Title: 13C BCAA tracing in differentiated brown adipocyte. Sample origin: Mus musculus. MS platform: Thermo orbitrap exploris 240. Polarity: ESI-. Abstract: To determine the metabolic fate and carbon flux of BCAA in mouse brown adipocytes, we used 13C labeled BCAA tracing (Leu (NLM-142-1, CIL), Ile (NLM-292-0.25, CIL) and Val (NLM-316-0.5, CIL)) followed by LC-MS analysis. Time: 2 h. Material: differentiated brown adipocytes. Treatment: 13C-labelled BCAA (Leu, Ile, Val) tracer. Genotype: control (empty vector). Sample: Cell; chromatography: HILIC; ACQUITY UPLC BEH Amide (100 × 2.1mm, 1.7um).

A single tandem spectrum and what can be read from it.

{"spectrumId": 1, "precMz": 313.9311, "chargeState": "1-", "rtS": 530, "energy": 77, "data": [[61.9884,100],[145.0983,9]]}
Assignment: Reads as inorganic or metal-containing ion. This scan alone may not settle the call.
